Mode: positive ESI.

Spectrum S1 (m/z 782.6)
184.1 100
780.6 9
Best ion formula, uncertain: C42H82NNaO8P+. This ion alone may not settle the call. Eluted at 437 s. Collision energy 20.

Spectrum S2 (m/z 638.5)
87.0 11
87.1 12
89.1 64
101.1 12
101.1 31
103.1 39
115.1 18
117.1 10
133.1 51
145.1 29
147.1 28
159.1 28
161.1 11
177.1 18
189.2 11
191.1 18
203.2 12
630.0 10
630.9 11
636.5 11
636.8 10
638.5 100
Reads as multiply charged ion. This ion alone may not settle the call. Estimated probability 0.90. Eluted at 115 s. Collision energy 20.

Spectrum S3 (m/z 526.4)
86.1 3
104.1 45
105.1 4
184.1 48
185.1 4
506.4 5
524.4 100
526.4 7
Best ion formula, uncertain: C26H55NO7P+. What was isolated is the M+2 isotope of that ion. Eluted at 437 s. Collision energy 20.

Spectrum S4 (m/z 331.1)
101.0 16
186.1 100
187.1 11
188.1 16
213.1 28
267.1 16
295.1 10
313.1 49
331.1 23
[2M+Na]+ of C7H10N2O2; best candidate, uncertain: 1-(cyanomethyl)pyrrolidine-2-carboxylic acid, N#CCN1CCCC1C(=O)O. This ion alone may not settle the call. Estimated probability 0.55. Eluted at 171 s. Collision energy 20.

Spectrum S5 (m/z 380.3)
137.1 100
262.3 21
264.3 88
The ion is C18H39NO5P+. This scan alone may not settle the call. Eluted at 422 s. Collision energy 20.

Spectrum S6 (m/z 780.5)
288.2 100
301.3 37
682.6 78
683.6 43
Ion C40H78NO11S+, likely [M+H]+ of C40H77NO11S; structure open. This scan alone may not settle the call. Estimated probability 0.77. The spectrum may be mixed. Eluted at 89 s. Collision energy 20.

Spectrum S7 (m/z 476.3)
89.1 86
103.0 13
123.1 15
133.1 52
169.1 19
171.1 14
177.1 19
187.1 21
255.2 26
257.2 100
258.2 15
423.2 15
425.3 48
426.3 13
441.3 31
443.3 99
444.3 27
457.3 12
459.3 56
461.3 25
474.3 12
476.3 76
Best ion formula, uncertain: C31H42NO3+. The call may need more than this one scan. Eluted at 157 s. Collision energy 20.

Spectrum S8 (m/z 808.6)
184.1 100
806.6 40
The ion is C44H84NNaO8P+. This ion alone may not settle the call. Eluted at 458 s. Collision energy 20.

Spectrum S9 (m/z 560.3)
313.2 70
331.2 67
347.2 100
Best ion formula, uncertain: C26H52KNO7P+. This ion alone may not settle the call. Eluted at 349 s. Collision energy 20.

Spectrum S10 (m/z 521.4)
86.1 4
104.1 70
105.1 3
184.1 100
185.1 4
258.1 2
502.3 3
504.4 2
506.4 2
Best ion formula, uncertain: C29H54NaO6+. The call may need more than this one scan. Eluted at 377 s. Collision energy 20.

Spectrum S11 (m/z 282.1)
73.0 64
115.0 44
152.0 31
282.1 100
Best ion formula, uncertain: C12H21KNO4+. This ion alone may not settle the call. Eluted at 469 s. Collision energy 20.

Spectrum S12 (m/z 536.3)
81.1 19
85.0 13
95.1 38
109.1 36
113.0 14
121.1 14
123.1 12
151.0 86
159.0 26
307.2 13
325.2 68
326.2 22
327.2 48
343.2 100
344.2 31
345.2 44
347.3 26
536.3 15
Best ion formula, uncertain: C23H48NNaO9P+. This ion alone may not settle the call. Eluted at 306 s. Collision energy 20.

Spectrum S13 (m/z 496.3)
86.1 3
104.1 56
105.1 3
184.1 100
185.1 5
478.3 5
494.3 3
The ion is C24H51NO7P+. This scan alone may not settle the call. Eluted at 355 s. Collision energy 20.

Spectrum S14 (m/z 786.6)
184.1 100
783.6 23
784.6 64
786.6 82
The ion is C44H85NO8P+. This scan alone may not settle the call. Eluted at 436 s. Collision energy 20.

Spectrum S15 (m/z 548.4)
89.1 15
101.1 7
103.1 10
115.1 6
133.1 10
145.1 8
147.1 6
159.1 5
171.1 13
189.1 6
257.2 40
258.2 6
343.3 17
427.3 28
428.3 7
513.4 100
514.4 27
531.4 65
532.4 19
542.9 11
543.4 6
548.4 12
Best ion formula, uncertain: C25H56NO11+. What was isolated is the M+2 isotope of that ion. Eluted at 113 s. Collision energy 20.

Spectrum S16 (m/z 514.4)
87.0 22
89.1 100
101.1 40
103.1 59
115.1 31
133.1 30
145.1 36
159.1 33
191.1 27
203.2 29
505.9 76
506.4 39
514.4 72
Reads as multiply charged ion. This ion alone may not settle the call. Estimated probability 0.90. Eluted at 109 s. Collision energy 20.

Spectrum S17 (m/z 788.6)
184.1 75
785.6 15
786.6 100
Best ion formula, uncertain: C44H85NO8P+. What was isolated is the M+2 isotope of that ion. Eluted at 520 s. Collision energy 20.

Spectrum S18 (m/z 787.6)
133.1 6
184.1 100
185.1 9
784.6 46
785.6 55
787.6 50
Best ion formula, uncertain: C44H85NO8P+. What was isolated is the M+1 isotope of that ion. Eluted at 359 s. Collision energy 20.

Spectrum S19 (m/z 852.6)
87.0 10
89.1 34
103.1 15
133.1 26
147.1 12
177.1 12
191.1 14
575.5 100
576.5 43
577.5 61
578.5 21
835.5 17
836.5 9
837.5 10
Best ion formula, uncertain: C45H84NNaO10P+. The call may need more than this one scan. Estimated probability 0.75. Eluted at 195 s. Collision energy 20.

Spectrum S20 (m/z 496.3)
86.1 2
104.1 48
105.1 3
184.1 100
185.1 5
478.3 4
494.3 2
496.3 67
Best ion formula, uncertain: C24H50NO9+. The call may need more than this one scan. Eluted at 338 s. Collision energy 20.

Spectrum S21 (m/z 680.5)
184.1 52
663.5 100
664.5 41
Best ion formula, uncertain: C37H72NNaO6P+. This ion alone may not settle the call. Eluted at 408 s. Collision energy 20.

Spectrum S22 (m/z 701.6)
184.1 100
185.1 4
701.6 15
The ion is C39H78N2O6P+. This scan alone may not settle the call. Eluted at 382 s. Collision energy 20.

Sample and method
Species: Homo sapiens
MS platform: Bruker Impact II QqTOF
Study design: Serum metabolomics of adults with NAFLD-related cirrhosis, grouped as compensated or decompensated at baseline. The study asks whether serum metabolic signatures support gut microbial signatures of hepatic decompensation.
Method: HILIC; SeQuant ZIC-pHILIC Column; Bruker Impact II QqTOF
Material: serum
Clinical group: compensated NAFLD-related cirrhosis
Run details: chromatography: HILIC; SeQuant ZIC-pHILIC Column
Study: Cirrhosis-related metabolomics study
Repository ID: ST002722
